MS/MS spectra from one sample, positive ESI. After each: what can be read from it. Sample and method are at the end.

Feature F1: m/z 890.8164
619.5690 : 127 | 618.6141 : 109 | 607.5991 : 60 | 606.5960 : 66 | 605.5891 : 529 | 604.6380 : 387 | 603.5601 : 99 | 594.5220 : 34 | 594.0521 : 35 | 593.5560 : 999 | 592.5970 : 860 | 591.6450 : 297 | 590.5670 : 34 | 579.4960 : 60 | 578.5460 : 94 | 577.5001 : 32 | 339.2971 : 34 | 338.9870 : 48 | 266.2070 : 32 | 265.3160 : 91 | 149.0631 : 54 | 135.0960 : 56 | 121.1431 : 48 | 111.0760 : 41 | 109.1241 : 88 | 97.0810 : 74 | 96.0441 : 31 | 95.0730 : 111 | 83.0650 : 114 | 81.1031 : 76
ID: Ion formula probably C56H108NO6+. Observed at 44.1 min.

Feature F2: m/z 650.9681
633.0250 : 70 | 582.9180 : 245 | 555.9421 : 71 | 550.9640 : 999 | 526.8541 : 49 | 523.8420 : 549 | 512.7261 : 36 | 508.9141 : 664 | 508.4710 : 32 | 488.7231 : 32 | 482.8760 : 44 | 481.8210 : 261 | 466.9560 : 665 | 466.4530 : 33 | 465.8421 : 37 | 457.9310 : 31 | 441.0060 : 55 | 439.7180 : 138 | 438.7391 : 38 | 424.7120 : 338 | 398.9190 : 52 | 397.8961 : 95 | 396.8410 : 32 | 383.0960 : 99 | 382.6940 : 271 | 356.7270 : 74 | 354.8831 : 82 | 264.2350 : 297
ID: Likely inorganic or metal-containing ion. Estimated probability 0.65. Observed at 44.1 min.

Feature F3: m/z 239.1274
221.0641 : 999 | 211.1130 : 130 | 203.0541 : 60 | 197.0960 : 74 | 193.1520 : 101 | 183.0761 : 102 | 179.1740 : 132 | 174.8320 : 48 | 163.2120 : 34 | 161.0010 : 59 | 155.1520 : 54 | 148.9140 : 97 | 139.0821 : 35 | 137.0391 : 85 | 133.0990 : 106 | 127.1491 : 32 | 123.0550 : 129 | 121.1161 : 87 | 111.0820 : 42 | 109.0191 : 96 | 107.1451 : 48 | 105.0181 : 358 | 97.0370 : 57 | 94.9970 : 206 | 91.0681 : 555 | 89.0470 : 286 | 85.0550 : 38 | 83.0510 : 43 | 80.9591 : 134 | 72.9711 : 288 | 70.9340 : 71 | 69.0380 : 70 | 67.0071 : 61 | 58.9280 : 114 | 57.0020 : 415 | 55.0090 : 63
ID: No confident match or formula. Observed at 44.1 min.

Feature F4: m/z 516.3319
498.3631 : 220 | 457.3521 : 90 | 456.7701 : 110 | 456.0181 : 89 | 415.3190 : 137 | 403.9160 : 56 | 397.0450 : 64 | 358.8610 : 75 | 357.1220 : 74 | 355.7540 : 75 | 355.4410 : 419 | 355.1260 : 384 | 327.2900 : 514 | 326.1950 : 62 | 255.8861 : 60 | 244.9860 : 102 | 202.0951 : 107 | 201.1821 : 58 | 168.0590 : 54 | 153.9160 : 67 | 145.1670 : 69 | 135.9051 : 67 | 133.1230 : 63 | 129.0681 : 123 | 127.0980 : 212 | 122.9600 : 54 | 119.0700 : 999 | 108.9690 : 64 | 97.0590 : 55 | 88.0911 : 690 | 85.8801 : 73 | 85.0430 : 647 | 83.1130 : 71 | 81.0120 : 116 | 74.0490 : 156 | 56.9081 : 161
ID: Ion formula probably C30H46NO6+. Some main peaks are unassigned, so the spectrum may be mixed. Observed at 44.1 min.

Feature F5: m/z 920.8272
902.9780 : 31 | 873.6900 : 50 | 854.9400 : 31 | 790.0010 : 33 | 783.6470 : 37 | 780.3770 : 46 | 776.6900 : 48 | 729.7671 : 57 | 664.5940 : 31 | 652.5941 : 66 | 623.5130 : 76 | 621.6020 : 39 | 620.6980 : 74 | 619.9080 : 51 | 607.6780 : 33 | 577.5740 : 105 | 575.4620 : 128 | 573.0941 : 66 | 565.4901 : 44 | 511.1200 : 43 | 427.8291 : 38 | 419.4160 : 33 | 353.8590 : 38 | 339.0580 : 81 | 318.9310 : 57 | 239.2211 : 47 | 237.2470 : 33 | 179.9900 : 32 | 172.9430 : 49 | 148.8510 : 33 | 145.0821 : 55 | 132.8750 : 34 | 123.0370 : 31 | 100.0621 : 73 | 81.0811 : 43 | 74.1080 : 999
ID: Ion formula probably C57H110NO7+. This ion alone may not settle the call. Some main peaks are unassigned, so the spectrum may be mixed. Observed at 44.2 min.

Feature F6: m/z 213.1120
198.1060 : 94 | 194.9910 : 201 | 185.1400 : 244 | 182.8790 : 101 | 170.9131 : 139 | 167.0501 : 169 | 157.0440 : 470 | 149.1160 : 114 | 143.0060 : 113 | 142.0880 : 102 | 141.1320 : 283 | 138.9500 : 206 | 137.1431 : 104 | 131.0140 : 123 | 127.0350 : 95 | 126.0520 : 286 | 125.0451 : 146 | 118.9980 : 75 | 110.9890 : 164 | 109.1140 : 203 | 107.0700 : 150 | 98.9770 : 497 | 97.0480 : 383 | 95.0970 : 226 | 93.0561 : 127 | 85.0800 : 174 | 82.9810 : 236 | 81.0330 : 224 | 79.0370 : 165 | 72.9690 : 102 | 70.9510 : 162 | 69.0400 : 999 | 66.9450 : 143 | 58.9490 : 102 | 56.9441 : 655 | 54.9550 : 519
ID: No confident match or formula. Observed at 44.2 min.

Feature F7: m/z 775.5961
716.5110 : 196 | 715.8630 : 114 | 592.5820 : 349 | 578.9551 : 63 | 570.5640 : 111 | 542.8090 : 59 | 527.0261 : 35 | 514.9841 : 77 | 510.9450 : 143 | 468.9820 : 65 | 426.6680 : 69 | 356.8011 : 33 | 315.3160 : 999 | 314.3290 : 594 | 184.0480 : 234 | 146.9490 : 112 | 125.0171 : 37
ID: Probably PC 34:2, C42H80NO8P, as [M+NH4]+. Estimated probability 0.90. Observed at 44.2 min.

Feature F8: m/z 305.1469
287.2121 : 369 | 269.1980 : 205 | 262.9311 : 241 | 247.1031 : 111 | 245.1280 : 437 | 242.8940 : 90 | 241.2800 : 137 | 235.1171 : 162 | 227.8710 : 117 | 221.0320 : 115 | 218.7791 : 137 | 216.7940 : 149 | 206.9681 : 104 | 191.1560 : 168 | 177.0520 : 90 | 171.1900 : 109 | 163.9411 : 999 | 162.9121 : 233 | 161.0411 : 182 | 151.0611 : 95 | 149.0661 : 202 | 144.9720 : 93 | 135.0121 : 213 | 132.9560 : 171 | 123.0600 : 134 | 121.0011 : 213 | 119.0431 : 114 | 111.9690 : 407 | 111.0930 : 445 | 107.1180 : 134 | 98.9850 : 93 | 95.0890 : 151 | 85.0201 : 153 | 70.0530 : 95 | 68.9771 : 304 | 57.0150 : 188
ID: Ion formula probably C14H22N2NaO4+. This ion alone may not settle the call. Observed at 44.2 min.

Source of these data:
Source: Homo sapiens
MS platform: Orbitrap Eclipse
Study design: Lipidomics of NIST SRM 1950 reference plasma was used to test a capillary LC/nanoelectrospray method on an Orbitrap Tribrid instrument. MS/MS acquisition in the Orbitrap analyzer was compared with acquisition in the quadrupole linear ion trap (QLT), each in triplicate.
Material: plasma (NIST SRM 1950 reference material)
Method: MS/MS in quadrupole linear ion trap
Title: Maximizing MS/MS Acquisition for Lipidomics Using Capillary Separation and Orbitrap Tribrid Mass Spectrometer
